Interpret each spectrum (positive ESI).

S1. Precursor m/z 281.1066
81.0454, 4 C4H5N2+
97.0653, 2
107.0859, 2
109.0651, 2
121.1016, 2
122.0715, 23 C6H8N3+
123.0794, 64
135.0803, 2
136.0758, 8 C8H10NO+
141.0550, 2
163.1117, 2
165.0558, 3
165.0775, 9 C7H9N4O+
182.0812, 4
245.1295, 13
263.1026, 3
263.1388, 13
281.1063, 100 C12H17N4O2S+ precursor
Assignment: Tentative composition C12H17N4O2S+. Eluted at 1.9 min.
Ranked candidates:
- Cc1ncc(Cn2c(C)c(CCO)sc2=O)c(N)n1 as [M+H]+: 0.37
- Cc1ncc(C[n+]2csc(C(O)CO)c2C)c(N)n1 as [M]+: 0.09
- other: 0.54

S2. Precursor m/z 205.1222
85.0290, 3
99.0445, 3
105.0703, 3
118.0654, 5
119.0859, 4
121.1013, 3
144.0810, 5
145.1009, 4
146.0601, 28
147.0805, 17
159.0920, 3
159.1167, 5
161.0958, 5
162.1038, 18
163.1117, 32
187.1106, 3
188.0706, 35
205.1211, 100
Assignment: Neutral losses: C2H2O to 163.1117, CH2O2 to 159.1167. Fragments with one fitting formula: 163.1117 C11H15O+, 159.1167 C12H15+, 159.0920 C10H11N2+, 147.0805 C10H11O+, 146.0601 C9H8NO+, 144.0810 C10H10N+, 119.0859 C9H11+, 105.0703 C8H9+, 99.0445 C5H7O2+, 85.0290 C4H5O2+. No confident formula. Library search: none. Eluted at 2.2 min.

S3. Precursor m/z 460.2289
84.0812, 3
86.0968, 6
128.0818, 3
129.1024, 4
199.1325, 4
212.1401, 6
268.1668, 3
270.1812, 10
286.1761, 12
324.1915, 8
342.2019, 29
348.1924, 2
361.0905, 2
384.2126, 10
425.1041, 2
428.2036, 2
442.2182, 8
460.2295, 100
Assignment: Fragments with one fitting formula: 129.1024 C6H13N2O+, 128.0818 C5H10N3O+, 86.0968 C5H12N+, 84.0812 C5H10N+. Often a marker: 86.0968 (leucine or isoleucine immonium); isomers are possible. No confident formula. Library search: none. Eluted at 2.2 min.

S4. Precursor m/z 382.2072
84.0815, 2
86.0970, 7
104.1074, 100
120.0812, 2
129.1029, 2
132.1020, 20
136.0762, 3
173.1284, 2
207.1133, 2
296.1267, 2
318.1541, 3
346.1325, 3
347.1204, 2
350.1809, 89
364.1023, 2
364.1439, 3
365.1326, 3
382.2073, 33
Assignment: Neutral losses: CH4O to 350.1809. Fragments with one fitting formula: 132.1020 C6H14NO2+, 104.1074 C5H14NO+, 86.0970 C5H12N+. Often a marker: 104.1074 (choline); isomers are possible. Candidate ion formulas, none certain: C16H32NO9+ 0.72. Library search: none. Eluted at 2.3 min.

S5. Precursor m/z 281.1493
86.0970, 4 C5H12N+
97.0653, 4 C6H9O+
109.0651, 4 C7H9O+
120.0808, 5 C8H10N+
121.1014, 4
123.0804, 11
124.0763, 4 C7H10NO+
129.1027, 4 C6H13N2O+
136.0620, 12
141.0549, 5 C7H9O3+
147.0921, 4 C9H11N2+
162.0412, 10
193.1352, 6
237.1233, 5 C12H17N2O3+
245.1295, 12 C14H17N2O2+
263.1028, 6
263.1393, 23 C14H19N2O3+
281.1501, 100 C14H21N2O4+ precursor
Assignment: Tentative composition C14H21N2O4+. Eluted at 2.3 min.

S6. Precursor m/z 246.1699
95.0857, 27 C7H11+
99.0442, 24 C5H7O2+
105.0700, 21 C8H9+
107.0855, 22 C8H11+
109.0652, 50 C7H9O+
123.0806, 91
125.0596, 27 C7H9O2+
143.0350, 22
151.0754, 45 C9H11O2+
165.0910, 55 C10H13O2+
169.0857, 41 C9H13O3+
183.1014, 77 C10H15O3+
188.0703, 21
193.0858, 62
193.1222, 43 C12H17O2+
211.0964, 100
211.1324, 24 C12H19O3+
229.1080, 70
Assignment: Ion formula C12H24NO4+; adduct and structure open. Eluted at 2.5 min.

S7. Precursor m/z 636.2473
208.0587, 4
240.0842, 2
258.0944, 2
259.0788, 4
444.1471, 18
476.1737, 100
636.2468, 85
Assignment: Candidate ion formulas, none certain: C31H42NO11S+ 0.58. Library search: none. Eluted at 2.5 min.

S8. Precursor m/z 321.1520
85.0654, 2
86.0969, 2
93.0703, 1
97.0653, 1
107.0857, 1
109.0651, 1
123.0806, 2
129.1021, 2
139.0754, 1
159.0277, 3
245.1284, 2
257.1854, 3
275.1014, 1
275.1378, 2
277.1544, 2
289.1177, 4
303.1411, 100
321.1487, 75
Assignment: Candidate ion formulas, none certain: C18H25O3S+ 0.11. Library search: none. Eluted at 2.5 min.

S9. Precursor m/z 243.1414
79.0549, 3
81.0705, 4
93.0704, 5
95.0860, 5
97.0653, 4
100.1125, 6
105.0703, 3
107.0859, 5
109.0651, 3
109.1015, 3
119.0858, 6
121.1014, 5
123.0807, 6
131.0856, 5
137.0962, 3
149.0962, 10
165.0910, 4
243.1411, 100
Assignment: Fragments with one fitting formula: 109.1015 C8H13+, 109.0651 C7H9O+, 107.0859 C8H11+, 97.0653 C6H9O+, 95.0860 C7H11+, 93.0704 C7H9+, 81.0705 C6H9+, 79.0549 C6H7+. No confident formula. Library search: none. Eluted at 2.6 min.

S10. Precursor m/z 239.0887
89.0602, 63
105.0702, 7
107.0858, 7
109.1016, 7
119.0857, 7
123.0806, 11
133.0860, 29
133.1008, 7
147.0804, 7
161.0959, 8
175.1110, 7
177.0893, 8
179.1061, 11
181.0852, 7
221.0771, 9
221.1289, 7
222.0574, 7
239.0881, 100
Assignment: Fragments with one fitting formula: 109.1016 C8H13+, 107.0858 C8H11+, 89.0602 C4H9O2+. Often a marker: 89.0602 (polyethylene glycol unit); isomers are possible. Candidate ion formulas, none certain: C10H16NaO5+ 0.24. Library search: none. Eluted at 2.7 min.

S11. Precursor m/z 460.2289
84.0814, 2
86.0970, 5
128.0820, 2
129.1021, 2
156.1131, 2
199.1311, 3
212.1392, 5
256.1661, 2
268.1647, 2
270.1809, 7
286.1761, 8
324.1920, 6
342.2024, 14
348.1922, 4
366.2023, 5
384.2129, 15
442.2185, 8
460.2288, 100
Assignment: Candidate ion formulas, none certain: C20H34N3O9+ 0.76. Top candidate: [M+H]+ of C20H33N3O9. Under C20H34N3O9+: peaks explained: 442.2185 C20H32N3O8+, 384.2129 C18H30N3O6+, 366.2023 C18H28N3O5+, 348.1922 C18H26N3O4+, 342.2024 C16H28N3O5+, 324.1920 C16H26N3O4+, 286.1761 C13H24N3O4+, 270.1809 C13H24N3O3+, 256.1661 C12H22N3O3+, 212.1392 C10H18N3O2+, 156.1131 C7H14N3O+, 129.1021 C6H13N2O+, 128.0820 C5H10N3O+, 86.0970 C5H12N+, 84.0814 C5H10N+. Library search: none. Eluted at 2.9 min.

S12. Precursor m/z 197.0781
81.0341, 12 C5H5O+
81.0704, 12 C6H9+
95.0861, 17 C7H11+
107.0859, 15
109.0652, 19 C7H9O+
109.1015, 15
119.0858, 11
123.0807, 17
133.1013, 21
135.1169, 15
137.0599, 18 C8H9O2+
137.0962, 27
139.0366, 86 C5H8NaO3+
139.0753, 14 C8H11O2+
151.0755, 18
161.0961, 20
179.1065, 38
197.0786, 100 C8H14NaO4+ precursor
Assignment: Likely formula C8H14O4 ([M+Na]+, ion C8H14NaO4+). Eluted at 2.9 min.

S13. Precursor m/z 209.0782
87.0810, 12 C5H11O+
93.0705, 6 C7H9+
95.0496, 5 C6H7O+
107.0859, 7 C8H11+
109.0652, 5 C7H9O+
121.0648, 5 C8H9O+
121.1014, 7
123.0807, 100
135.0805, 7
145.1013, 6
149.0600, 4 C9H9O2+
149.0961, 14
151.0754, 5 C9H11O2+
163.0753, 7
163.1116, 6
164.1068, 4
191.1031, 6
209.0781, 64 C9H14NaO4+ precursor
Assignment: Likely formula C9H14O4 ([M+Na]+, ion C9H14NaO4+). Eluted at 2.9 min.

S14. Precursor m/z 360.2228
86.0971, 10 C5H12N+
87.0447, 100 C4H7O2+
89.0603, 10 C4H9O2+
95.0498, 3
97.0651, 2
113.0600, 7 C6H9O2+
117.0912, 3
129.1022, 2
131.0705, 26 C6H11O3+
133.0862, 3
175.0967, 5 C8H15O4+
199.1808, 3
219.1225, 12
307.1176, 3
307.1766, 3
325.0922, 2
325.1285, 3
360.2188, 8
Assignment: Tentative composition C14H34NO9+. Another ion of the same compound would help confirm this. Eluted at 3.0 min.

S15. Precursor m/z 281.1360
84.0814, 3
86.0970, 4
95.0859, 3 C7H11+
123.0420, 11 C5H8NaO2+
123.0807, 8
125.0213, 12 C4H6NaO3+
147.0919, 4
149.0963, 4 C10H13O+
161.0957, 3 C11H13O+
179.1044, 28 C9H16NaO2+
223.0941, 68 C10H16NaO4+
235.0915, 6
249.1230, 3
263.0939, 3
263.0989, 4
263.1378, 15
264.1233, 5
281.1376, 100 C13H22NaO5+ precursor
Assignment: Likely formula C13H22O5 ([M+Na]+, ion C13H22NaO5+). Eluted at 3.1 min.

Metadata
Source given for the study: environmental samples
Instrument: Q Exactive
Material: seawater dissolved organic matter
Extract: PPL solid-phase extraction
Data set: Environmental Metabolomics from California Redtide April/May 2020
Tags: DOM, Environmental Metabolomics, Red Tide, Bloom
